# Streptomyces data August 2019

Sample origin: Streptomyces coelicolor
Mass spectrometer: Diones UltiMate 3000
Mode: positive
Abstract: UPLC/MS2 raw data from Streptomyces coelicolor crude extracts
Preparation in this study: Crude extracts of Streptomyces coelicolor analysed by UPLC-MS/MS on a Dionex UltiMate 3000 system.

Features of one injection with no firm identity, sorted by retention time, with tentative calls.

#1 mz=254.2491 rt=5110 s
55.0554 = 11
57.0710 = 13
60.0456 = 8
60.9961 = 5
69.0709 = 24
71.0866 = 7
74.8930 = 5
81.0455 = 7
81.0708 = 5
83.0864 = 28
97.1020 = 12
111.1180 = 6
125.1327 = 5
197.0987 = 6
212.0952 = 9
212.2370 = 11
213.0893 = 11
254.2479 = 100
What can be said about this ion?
C16H32NO+; most likely C16H31NO as [M+H]+. No structure assigned.
Fragment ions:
  57.0710: C4H9+ loss of C12H23NO
  69.0709: C5H9+ loss of C11H23NO
  71.0866: C5H11+ loss of C11H21NO
  81.0708: C6H9+ loss of C10H23NO
  83.0864: C6H11+ loss of C10H21NO
  97.1020: C7H13+ loss of C9H19NO
  111.1180: C8H15+ loss of C8H17NO
  125.1327: C9H17+ loss of C7H15NO
  212.2370: C14H30N+ loss of C2H2O
  254.2479: C16H32NO+ (precursor)

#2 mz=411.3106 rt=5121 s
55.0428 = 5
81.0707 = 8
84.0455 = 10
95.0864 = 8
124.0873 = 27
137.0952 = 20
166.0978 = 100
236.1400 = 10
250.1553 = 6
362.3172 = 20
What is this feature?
Fragments with one fitting formula: 166.0978 C8H12N3O+, 95.0864 C7H11+, 84.0455 C4H6NO+, 81.0707 C6H9+. No confident formula. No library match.

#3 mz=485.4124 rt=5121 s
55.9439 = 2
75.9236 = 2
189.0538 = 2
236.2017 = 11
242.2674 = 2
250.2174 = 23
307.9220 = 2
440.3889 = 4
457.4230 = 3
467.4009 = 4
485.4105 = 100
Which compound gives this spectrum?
Mass differences fit H2O to 467.4009, CH3NO to 440.3889. Ranked ion formulas (unconfirmed): C31H53N2O2+ 0.93. The first would be C31H52N2O2 as [M+H]+. Under C31H53N2O2+: fragment formulas: 467.4009 C31H51N2O+, 440.3889 C30H50NO+, 250.2174 C16H28NO+, 236.2017 C15H26NO+. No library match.

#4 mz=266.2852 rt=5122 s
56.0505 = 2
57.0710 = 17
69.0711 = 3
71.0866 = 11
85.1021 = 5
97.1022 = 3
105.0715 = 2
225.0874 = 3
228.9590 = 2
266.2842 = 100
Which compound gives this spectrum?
Best ion formula, uncertain: C18H36N+.

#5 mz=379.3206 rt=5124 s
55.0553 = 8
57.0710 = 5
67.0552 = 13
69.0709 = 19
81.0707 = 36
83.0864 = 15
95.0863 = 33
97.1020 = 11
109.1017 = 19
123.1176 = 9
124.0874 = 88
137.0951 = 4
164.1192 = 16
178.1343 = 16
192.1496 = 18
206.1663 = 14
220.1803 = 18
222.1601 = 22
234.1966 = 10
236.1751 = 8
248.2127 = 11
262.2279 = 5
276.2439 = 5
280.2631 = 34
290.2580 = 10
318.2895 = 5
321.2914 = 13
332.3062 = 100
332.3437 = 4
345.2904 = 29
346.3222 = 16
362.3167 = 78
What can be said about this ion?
Fragments with one fitting formula: 123.1176 C9H15+, 109.1017 C8H13+, 97.1020 C7H13+, 95.0863 C7H11+, 83.0864 C6H11+, 81.0707 C6H9+, 69.0709 C5H9+, 67.0552 C5H7+, 55.0553 C4H7+. No confident formula. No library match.

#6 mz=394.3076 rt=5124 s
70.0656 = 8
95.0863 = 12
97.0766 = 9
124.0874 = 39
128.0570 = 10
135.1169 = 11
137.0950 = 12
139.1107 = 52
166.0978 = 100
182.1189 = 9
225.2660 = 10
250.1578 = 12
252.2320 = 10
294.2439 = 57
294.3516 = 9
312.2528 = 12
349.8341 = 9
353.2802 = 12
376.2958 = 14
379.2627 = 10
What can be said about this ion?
Mass differences fit H2O to 376.2958. Ranked ion formulas (unconfirmed): C22H40N3O3+ 0.80. The first would be C22H39N3O3 as [M+H]+. Under C22H40N3O3+: fragments: 376.2958 C22H38N3O2+, 353.2802 C20H37N2O3+, 312.2528 C18H34NO3+, 294.2439 C18H32NO2+, 252.2320 C16H30NO+, 182.1189 C10H16NO2+, 166.0978 C8H12N3O+, 135.1169 C10H15+, 124.0874 C6H10N3+, 97.0766 C5H9N2+, 95.0863 C7H11+, 70.0656 C4H8N+. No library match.

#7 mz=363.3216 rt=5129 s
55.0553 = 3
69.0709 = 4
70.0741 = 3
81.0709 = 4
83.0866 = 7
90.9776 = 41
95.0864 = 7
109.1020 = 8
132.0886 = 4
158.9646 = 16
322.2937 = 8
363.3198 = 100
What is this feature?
Fragments with one fitting formula: 109.1020 C8H13+, 95.0864 C7H11+, 83.0866 C6H11+, 81.0709 C6H9+, 69.0709 C5H9+, 55.0553 C4H7+. No confident formula. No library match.

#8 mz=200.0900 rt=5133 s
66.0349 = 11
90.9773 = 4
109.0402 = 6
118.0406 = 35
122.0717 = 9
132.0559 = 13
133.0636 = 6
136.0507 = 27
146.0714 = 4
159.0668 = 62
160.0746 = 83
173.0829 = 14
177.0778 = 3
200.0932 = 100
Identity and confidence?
No confident formula. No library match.

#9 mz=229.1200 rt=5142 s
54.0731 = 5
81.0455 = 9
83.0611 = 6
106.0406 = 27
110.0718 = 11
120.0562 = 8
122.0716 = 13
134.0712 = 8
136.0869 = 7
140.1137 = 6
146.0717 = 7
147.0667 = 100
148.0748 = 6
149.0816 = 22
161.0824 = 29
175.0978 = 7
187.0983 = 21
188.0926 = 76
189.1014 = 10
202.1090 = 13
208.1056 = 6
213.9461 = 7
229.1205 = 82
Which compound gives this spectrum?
Best ion formula, uncertain: C11H13N6+.
Fragment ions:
  81.0455: C4H5N2+ loss of C7H8N4
  83.0611: C4H7N2+ loss of C7H6N4
  106.0406: C5H4N3+ loss of C6H9N3
  110.0718: C5H8N3+ loss of C6H5N3
  120.0562: C6H6N3+ loss of C5H7N3
  122.0716: C6H8N3+ loss of C5H5N3
  134.0712: C7H8N3+ loss of C4H5N3
  136.0869: C7H10N3+ loss of C4H3N3
  146.0717: C8H8N3+ loss of C3H5N3
  147.0667: C7H7N4+ loss of C4H6N2
  149.0816: C7H9N4+ loss of C4H4N2
  161.0824: C8H9N4+ loss of C3H4N2
  175.0978: C9H11N4+ loss of C2H2N2
  187.0983: C10H11N4+ loss of CH2N2
  188.0926: C9H10N5+ loss of C2H3N
  189.1014: C9H11N5+•
  202.1090: C10H12N5+ loss of HCN
  229.1205: C11H13N6+ (precursor)

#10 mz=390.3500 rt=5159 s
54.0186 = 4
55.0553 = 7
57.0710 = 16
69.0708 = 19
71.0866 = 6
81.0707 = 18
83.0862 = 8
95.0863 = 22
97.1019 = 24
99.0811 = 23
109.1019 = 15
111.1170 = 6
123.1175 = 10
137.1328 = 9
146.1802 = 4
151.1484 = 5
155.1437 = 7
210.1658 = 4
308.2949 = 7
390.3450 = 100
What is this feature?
Ranked ion formulas (unconfirmed): C24H44N3O+ 0.83. The first would be C24H43N3O as [M+H]+. Under C24H44N3O+: fragment formulas: 308.2949 C20H38NO+, 155.1437 C10H19O+, 151.1484 C11H19+, 137.1328 C10H17+, 123.1175 C9H15+, 111.1170 C8H15+, 109.1019 C8H13+, 99.0811 C6H11O+, 97.1019 C7H13+, 95.0863 C7H11+, 83.0862 C6H11+, 81.0707 C6H9+, 71.0866 C5H11+, 69.0708 C5H9+, 57.0710 C4H9+, 55.0553 C4H7+. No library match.

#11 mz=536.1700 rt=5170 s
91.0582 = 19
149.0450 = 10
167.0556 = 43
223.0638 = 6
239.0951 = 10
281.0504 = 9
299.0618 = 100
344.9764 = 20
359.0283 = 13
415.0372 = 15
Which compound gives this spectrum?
Reads as siloxane background ion.

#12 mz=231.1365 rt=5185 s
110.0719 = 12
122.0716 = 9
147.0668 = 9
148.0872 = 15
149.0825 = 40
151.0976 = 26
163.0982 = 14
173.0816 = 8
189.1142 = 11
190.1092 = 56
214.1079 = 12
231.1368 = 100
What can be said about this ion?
Best ion formula, uncertain: C11H15N6+.
Fragment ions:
  110.0719: C5H8N3+ loss of C6H7N3
  122.0716: C6H8N3+ loss of C5H7N3
  147.0668: C7H7N4+ loss of C4H8N2
  148.0872: C8H10N3+ loss of C3H5N3
  149.0825: C7H9N4+ loss of C4H6N2
  151.0976: C7H11N4+ loss of C4H4N2
  163.0982: C8H11N4+ loss of C3H4N2
  173.0816: C9H9N4+ loss of C2H6N2
  189.1142: C10H13N4+ loss of CH2N2
  190.1092: C9H12N5+ loss of C2H3N
  231.1368: C11H15N6+ (precursor)

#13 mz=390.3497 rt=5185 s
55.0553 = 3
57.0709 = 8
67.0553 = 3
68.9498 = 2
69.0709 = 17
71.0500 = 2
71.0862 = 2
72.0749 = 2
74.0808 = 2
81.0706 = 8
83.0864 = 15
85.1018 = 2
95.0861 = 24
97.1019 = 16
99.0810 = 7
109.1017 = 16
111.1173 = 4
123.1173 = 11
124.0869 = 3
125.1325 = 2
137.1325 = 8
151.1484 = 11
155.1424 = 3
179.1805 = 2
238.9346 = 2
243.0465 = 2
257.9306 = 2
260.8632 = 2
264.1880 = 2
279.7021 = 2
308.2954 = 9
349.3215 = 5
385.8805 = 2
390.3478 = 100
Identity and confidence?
Best ion formula, uncertain: C24H44N3O+.
Fragment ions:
  55.0553: C4H7+
  57.0709: C4H9+
  67.0553: C5H7+
  69.0709: C5H9+
  71.0500: C4H7O+
  71.0862: C5H11+
  81.0706: C6H9+
  83.0864: C6H11+
  85.1018: C6H13+
  95.0861: C7H11+
  97.1019: C7H13+
  99.0810: C6H11O+
  109.1017: C8H13+
  111.1173: C8H15+
  123.1173: C9H15+
  124.0869: C6H10N3+
  125.1325: C9H17+
  137.1325: C10H17+
  151.1484: C11H19+
  179.1805: C13H23+
  308.2954: C20H38NO+ loss of C4H6N2
  349.3215: C22H41N2O+ loss of C2H3N
  390.3478: C24H44N3O+ (precursor)

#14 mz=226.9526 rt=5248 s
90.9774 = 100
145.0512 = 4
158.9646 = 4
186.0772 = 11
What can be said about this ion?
Probably not a sample metabolite as such: salt cluster ion, C3H3O6Na4+.

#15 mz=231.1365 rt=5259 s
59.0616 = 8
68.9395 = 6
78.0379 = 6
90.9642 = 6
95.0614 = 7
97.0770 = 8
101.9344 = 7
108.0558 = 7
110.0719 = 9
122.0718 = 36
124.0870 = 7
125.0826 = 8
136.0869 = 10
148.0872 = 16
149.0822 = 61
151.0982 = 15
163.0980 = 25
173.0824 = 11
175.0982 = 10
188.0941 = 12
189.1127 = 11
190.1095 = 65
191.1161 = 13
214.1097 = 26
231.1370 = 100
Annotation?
Best ion formula, uncertain: C11H15N6+.
Fragment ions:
  95.0614: C5H7N2+ loss of C6H8N4
  97.0770: C5H9N2+ loss of C6H6N4
  108.0558: C5H6N3+ loss of C6H9N3
  110.0719: C5H8N3+ loss of C6H7N3
  122.0718: C6H8N3+ loss of C5H7N3
  124.0870: C6H10N3+ loss of C5H5N3
  125.0826: C5H9N4+ loss of C6H6N2
  136.0869: C7H10N3+ loss of C4H5N3
  148.0872: C8H10N3+ loss of C3H5N3
  149.0822: C7H9N4+ loss of C4H6N2
  151.0982: C7H11N4+ loss of C4H4N2
  163.0980: C8H11N4+ loss of C3H4N2
  173.0824: C9H9N4+ loss of C2H6N2
  175.0982: C9H11N4+ loss of C2H4N2
  188.0941: C9H10N5+ loss of C2H5N
  190.1095: C9H12N5+ loss of C2H3N
  191.1161: C9H13N5+•
  214.1097: C11H12N5+ loss of NH3
  231.1370: C11H15N6+ (precursor)

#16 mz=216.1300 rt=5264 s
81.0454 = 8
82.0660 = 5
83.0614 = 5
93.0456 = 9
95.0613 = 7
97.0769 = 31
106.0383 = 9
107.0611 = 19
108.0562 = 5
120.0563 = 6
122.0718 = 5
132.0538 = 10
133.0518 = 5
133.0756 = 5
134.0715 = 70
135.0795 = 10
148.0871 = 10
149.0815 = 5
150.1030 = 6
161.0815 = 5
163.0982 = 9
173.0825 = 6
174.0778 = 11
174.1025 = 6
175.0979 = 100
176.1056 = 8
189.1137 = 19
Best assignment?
Fragments with one fitting formula: 97.0769 C5H9N2+, 95.0613 C5H7N2+, 83.0614 C4H7N2+, 81.0454 C4H5N2+. No confident formula. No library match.
